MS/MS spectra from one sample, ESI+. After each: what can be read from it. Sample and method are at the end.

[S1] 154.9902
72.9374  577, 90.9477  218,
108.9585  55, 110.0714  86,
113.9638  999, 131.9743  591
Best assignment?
Reads as inorganic or metal-containing ion. Elutes at 2.8 min.

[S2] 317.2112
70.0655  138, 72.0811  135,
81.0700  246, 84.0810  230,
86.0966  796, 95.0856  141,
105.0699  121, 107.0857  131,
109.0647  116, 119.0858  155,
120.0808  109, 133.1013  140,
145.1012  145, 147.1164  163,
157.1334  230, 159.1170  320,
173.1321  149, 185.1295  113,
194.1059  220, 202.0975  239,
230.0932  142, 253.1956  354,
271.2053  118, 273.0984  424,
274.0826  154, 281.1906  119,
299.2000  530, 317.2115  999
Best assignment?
Neutral losses: H2O to 299.2000, 2 H2O to 281.1906, CH2O2 to 271.2053, CH2O2 + H2O to 253.1956. Small ions: 173.1321 C13H17+, 159.1170 C12H15+, 157.1334 C8H17N2O+, 147.1164 C11H15+, 145.1012 C11H13+, 133.1013 C10H13+, 119.0858 C9H11+, 109.0647 C7H9O+, 107.0857 C8H11+, 105.0699 C8H9+, 95.0856 C7H11+, 86.0966 C5H12N+, 84.0810 C5H10N+, 81.0700 C6H9+, 72.0811 C4H10N+, 70.0655 C4H8N+. Possible markers: 86.0966 (leucine or isoleucine immonium), 84.0810 (lysine or pipecolate immonium), 70.0655 (proline immonium). No confident formula. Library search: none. Elutes at 2.9 min.

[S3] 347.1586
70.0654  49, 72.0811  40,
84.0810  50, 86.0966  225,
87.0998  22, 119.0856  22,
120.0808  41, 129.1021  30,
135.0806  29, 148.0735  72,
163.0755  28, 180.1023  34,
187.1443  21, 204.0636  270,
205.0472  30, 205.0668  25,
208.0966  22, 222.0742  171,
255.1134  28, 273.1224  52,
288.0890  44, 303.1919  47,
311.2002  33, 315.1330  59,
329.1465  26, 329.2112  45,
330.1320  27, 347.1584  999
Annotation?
Ion formula probably C16H24N2NaO5+. This ion alone may not settle the call. Elutes at 2.9 min.
Peak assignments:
- m/z 70.0654 C4H8N+
- m/z 72.0811 C4H10N+
- m/z 84.0810 C5H10N+
- m/z 86.0966 C5H12N+
- m/z 119.0856 C9H11+
- m/z 120.0808 C8H10N+
- m/z 129.1021 C6H13N2O+
- m/z 135.0806 C9H11O+
- m/z 148.0735 C7H11NNaO+
- m/z 163.0755 C10H11O2+
- m/z 180.1023 C10H14NO2+
- m/z 187.1443 C9H19N2O2+
- m/z 204.0636 C9H11NNaO3+
- m/z 205.0472 C9H10NaO4+
- m/z 208.0966 C11H14NO3+
- m/z 222.0742 C9H13NNaO4+
- m/z 255.1134 C15H15N2O2+ (CH9NaO3 lost)
- m/z 315.1330 C15H20N2NaO4+ (CH4O lost)
- m/z 329.1465 C16H22N2NaO4+ (H2O lost)
- m/z 330.1320 C16H21NNaO5+ (NH3 lost)
- m/z 347.1584 C16H24N2NaO5+ precursor

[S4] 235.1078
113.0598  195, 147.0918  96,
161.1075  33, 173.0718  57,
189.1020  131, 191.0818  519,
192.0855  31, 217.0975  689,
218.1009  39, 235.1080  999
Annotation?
Tentatively 4-(2-hydroxyethyl)-6,7-dimethyl-1H-quinoxaline-2,3-dione, Cc1cc2[nH]c(=O)c(=O)n(CCO)c2cc1C (C12H14N2O3, [M+H]+). Elutes at 2.8 min.
Peak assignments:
- m/z 113.0598 C6H9O2+
- m/z 147.0918 C9H11N2+ (C3H4O3 lost)
- m/z 161.1075 C10H13N2+ (C2H2O3 lost)
- m/z 173.0718 C10H9N2O+ (C2H6O2 lost)
- m/z 189.1020 C11H13N2O+ (CH2O2 lost)
- m/z 191.0818 C10H11N2O2+ (C2H4O lost)
- m/z 217.0975 C12H13N2O2+ (H2O lost)
- m/z 235.1080 C12H15N2O3+ precursor
Chance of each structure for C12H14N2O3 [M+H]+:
- 4-(2-hydroxyethyl)-6,7-dimethyl-1H-quinoxaline-2,3-dione, Cc1cc2[nH]c(=O)c(=O)n(CCO)c2cc1C, p=55%
- none of these, p=45%

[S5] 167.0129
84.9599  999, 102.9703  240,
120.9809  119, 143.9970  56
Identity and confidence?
Reads as inorganic or metal-containing ion. Elutes at 2.8 min.

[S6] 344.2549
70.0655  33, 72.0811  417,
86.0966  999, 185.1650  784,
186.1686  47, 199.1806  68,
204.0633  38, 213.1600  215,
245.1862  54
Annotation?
Tentatively Val-Leu-Ile, CCC(C)C(NC(=O)C(CC(C)C)NC(=O)C(N)C(C)C)C(=O)O or a related isomer (C17H33N3O4, [M+H]+). Likely class: Polypeptides. Elutes at 2.8 min.
Peak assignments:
- m/z 72.0811 C4H10N+
- m/z 86.0966 C5H12N+
- m/z 185.1650 C10H21N2O+
- m/z 199.1806 C11H23N2O+
- m/z 213.1600 C11H21N2O2+
- m/z 245.1862 C12H25N2O3+ (C5H9NO lost)
Chance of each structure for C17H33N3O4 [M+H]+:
- Val-Ile-Ile, CCC(C)C(NC(=O)C(NC(=O)C(N)C(C)C)C(C)CC)C(=O)O, p=6%
- Val-Ile-Leu, CCC(C)C(NC(=O)C(N)C(C)C)C(=O)NC(CC(C)C)C(=O)O, p=4%
- Val-Leu-Ile, CCC(C)C(NC(=O)C(CC(C)C)NC(=O)C(N)C(C)C)C(=O)O, p=3%
- none of these, p=87%

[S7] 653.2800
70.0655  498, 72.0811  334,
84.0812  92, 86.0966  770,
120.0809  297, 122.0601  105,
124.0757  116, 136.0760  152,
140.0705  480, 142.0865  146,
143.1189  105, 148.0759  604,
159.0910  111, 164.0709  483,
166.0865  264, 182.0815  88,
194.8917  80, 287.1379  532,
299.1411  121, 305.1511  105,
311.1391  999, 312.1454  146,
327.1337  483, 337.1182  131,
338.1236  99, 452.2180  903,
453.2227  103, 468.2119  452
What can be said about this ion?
Ion formula probably C33H41N4O10+. Elutes at 2.9 min.
Peak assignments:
- m/z 70.0655 C4H8N+
- m/z 72.0811 C4H10N+
- m/z 84.0812 C5H10N+
- m/z 86.0966 C5H12N+
- m/z 120.0809 C8H10N+
- m/z 122.0601 C7H8NO+
- m/z 124.0757 C7H10NO+
- m/z 136.0760 C8H10NO+
- m/z 140.0705 C7H10NO2+
- m/z 142.0865 C7H12NO2+
- m/z 143.1189 C7H15N2O+
- m/z 148.0759 C9H10NO+
- m/z 159.0910 C10H11N2+
- m/z 164.0709 C9H10NO2+
- m/z 166.0865 C9H12NO2+
- m/z 182.0815 C9H12NO3+
- m/z 287.1379 C16H19N2O3+
- m/z 299.1411 C20H17N3+•
- m/z 305.1511 C16H21N2O4+
- m/z 311.1391 C18H19N2O3+
- m/z 327.1337 C18H19N2O4+
- m/z 337.1182 C19H17N2O4+
- m/z 338.1236 C16H20NO7+
- m/z 452.2180 C25H30N3O5+
- m/z 468.2119 C25H30N3O6+

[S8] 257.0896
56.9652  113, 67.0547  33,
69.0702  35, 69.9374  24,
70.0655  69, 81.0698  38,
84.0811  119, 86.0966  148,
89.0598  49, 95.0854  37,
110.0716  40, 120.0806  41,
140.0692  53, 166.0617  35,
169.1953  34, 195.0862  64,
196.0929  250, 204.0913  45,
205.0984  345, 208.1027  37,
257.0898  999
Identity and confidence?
Ion formula C12H14N2NaO3+; adduct and structure open. This ion alone may not settle the call. Elutes at 2.9 min.
